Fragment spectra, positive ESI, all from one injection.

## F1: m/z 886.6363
184.0724 <17.7> C5H15NO4P+
786.5983 <3.2>
860.6154 <100.0> C50H87NO8P+ (C2H2 lost)
886.6307 <34.8> precursor
Annotation: Ion formula probably C52H89NO8P+. (p = 0.64). Eluted at 6.9 min.

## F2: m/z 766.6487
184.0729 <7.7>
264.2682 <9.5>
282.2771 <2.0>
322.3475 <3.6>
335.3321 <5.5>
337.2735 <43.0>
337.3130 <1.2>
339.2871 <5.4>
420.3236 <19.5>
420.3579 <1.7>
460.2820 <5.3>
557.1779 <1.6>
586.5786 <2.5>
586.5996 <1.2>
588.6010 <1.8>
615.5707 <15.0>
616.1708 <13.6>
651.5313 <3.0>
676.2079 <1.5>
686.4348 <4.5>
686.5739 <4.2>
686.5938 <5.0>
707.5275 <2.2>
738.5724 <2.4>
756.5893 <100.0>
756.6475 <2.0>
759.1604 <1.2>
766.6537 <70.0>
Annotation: Ion formula probably C46H88NO7+. Eluted at 7.9 min.

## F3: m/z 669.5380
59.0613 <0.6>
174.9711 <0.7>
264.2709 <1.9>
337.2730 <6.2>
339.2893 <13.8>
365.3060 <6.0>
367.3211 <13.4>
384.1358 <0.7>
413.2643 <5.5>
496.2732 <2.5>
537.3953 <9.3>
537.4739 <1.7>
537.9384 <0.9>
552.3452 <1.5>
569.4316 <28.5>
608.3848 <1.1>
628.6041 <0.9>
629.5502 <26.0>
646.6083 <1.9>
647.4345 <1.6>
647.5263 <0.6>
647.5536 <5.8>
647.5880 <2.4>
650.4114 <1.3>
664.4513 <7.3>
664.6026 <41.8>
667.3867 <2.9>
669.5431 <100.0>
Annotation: Composition C41H74NaO5+; not identified further. Eluted at 8.2 min.

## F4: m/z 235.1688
57.0720 <14.3>
98.9765 <1.7>
101.0606 <0.9> C5H9O2+
173.0801 <1.2>
179.1059 <21.4> C11H15O2+ (*c1cc(C=O)cc(C(C)(C)C)c1O)
218.1147 <5.2>
235.1689 <100.0> precursor
Annotation: [M+H]+ of C15H22O2, probably 3,5-Ditert-butyl-4-hydroxybenzaldehyde, CC(C)(C)c1cc(C=O)cc(C(C)(C)C)c1O. (p = 0.86). Eluted at 8.7 min.
Candidates for C15H22O2 [M+H]+, with the chance of each: 3,5-Ditert-butyl-4-hydroxybenzaldehyde, CC(C)(C)c1cc(C=O)cc(C(C)(C)C)c1O, p=0.86; 3,5-Di-tert-butylsalicylaldehyde, CC(C)(C)c1cc(C=O)c(O)c(C(C)(C)C)c1, p=0.06; not listed, p=0.08

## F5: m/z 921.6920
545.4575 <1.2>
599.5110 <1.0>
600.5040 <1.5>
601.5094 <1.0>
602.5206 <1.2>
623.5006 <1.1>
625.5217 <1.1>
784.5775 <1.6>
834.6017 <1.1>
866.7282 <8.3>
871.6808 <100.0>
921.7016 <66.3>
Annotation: Ion formula probably C59H94NaO6+. Eluted at 9.8 min.

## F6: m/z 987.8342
59.0620 <2.1>
133.1003 <1.0>
203.1804 <3.1>
263.2388 <1.7>
265.2543 <2.0>
269.2278 <4.0>
287.2381 <4.4> C20H31O+
337.2751 <6.8> C21H37O3+
339.2898 <8.6>
575.5015 <2.0>
599.5049 <3.9>
601.5205 <100.0>
603.5383 <2.0>
623.5043 <32.3>
625.5209 <30.9>
627.5387 <1.1>
651.5369 <1.2>
887.7549 <2.2>
905.7601 <11.0>
922.7874 <10.9>
927.7045 <1.6>
Annotation: Ion formula probably C63H112NaO6+. Eluted at 10.2 min.

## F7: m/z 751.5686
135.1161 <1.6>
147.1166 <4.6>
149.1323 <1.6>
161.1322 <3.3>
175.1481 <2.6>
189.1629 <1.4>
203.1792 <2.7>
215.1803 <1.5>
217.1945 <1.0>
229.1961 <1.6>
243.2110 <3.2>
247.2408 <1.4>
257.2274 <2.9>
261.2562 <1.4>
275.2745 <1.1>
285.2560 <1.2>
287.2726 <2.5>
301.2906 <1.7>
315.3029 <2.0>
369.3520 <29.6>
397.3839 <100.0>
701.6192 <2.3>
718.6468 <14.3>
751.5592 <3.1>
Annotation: Tentative formulas, best first: C51H75O4+ 0.08. Eluted at 10.9 min.

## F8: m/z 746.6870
135.1165 <1.6>
147.1159 <1.7>
161.1335 <1.9>
175.1468 <1.0>
219.2117 <1.1>
233.2301 <1.0>
243.2089 <1.4>
257.2258 <1.4>
259.2417 <1.3>
369.3516 <100.0> C27H45+
478.3927 <1.1>
656.6335 <1.7>
661.4218 <1.9>
661.5906 <30.6> C46H77O2+ (C5H11N lost)
746.6807 <29.2> precursor
Annotation: Probably CE 24:4, C51H84O2, as [M+NH4]+. (p = 0.72). Eluted at 11.2 min.

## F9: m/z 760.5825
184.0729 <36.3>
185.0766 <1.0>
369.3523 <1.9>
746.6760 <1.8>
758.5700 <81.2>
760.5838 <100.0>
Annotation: Composition C42H83NO8P+; not identified further. Eluted at 11.2 min.

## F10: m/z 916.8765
369.3510 <1.4>
573.4854 <1.4>
575.5049 <9.2> C37H67O4+
589.5560 <8.1> C39H73O3+
591.5736 <5.4> C39H75O3+
593.5875 <50.0> C39H77O3+
601.5204 <18.8>
603.5344 <4.6> C39H71O4+
612.8887 <2.7>
613.8867 <1.8>
615.5718 <1.3>
617.5891 <86.6> C41H77O3+
619.6046 <93.8> C41H79O3+
621.6188 <2.8>
629.5547 <1.0>
643.6033 <12.4> C43H79O3+
645.6212 <1.4>
806.5763 <2.6>
873.8315 <4.3> C57H109O5+ (C2H5N lost)
890.8542 <35.6> C57H112NO5+ (C2H2 lost)
899.8472 <20.4> C59H111O5+ (NH3 lost)
916.8694 <100.0> precursor
Annotation: Ion formula probably C59H114NO5+. (p = 0.81). Eluted at 11.4 min.

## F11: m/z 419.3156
57.0715 <3.6>
59.0593 <2.8>
71.0862 <10.8> C5H11+
85.1025 <4.4> C6H13+
88.1087 <1.4>
127.1468 <3.3>
149.0223 <100.0> C8H5O3+
167.0318 <9.0>
178.9624 <2.0>
202.9241 <3.1>
236.9632 <2.3>
250.9712 <4.6>
250.9868 <2.3>
275.1633 <14.6> C17H23O3+
293.0207 <8.8>
293.1714 <11.3>
332.9789 <14.7>
358.9515 <12.5>
363.1714 <1.4>
366.3197 <4.2>
376.9575 <9.9>
376.9711 <1.4>
377.0140 <7.1>
384.3296 <11.5>
402.3484 <11.7>
419.3150 <56.9> precursor
Annotation: C26H43O4+; most likely C26H42O4 as [M+H]+. No structure assigned. (p = 0.89). Eluted at 15.4 min.
Candidates for C26H42O4 [M+H]+, with the chance of each: Diisononyl phthalate, CC(C)CCCCCCOC(=O)c1ccccc1C(=O)OCCCCCCC(C)C, p=0.07; bis(3,4,4-trimethylhexyl) benzene-1,2-dicarboxylate, CCC(C)(C)C(C)CCOC(=O)c1ccccc1C(=O)OCCC(C)C(C)(C)CC, p=0.05; CCCC(C)(C)CCCOC(=O)c1ccccc1C(=O)OCCCC(C)CC(C)C, p=0.04; not listed, p=0.84

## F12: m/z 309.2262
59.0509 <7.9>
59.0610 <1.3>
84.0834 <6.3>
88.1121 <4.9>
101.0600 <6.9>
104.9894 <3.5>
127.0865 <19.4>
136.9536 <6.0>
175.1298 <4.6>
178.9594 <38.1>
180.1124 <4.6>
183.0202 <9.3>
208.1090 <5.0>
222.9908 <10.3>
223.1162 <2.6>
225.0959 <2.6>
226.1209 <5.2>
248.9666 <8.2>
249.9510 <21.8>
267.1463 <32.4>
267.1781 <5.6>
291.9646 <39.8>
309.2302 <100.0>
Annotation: Ion formula probably C15H33O6+. The call may need more than this one scan. Eluted at 15.6 min.

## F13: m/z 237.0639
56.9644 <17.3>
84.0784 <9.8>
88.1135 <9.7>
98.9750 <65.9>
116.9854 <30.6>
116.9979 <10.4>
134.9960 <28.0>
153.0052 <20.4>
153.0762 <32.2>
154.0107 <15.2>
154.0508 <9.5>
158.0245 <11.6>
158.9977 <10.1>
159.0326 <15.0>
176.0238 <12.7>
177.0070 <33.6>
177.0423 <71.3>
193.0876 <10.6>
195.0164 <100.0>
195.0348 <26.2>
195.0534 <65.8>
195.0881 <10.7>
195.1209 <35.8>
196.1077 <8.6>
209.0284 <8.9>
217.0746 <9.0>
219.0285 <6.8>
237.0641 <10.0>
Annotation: Likely metal adduct ion. (p = 0.68). Eluted at 18.0 min.

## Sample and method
Sample origin: Mus musculus
Sample: time: 10 months; treatment: maternal Mediterranean high-fat diet, no BPA; material: plasma
Data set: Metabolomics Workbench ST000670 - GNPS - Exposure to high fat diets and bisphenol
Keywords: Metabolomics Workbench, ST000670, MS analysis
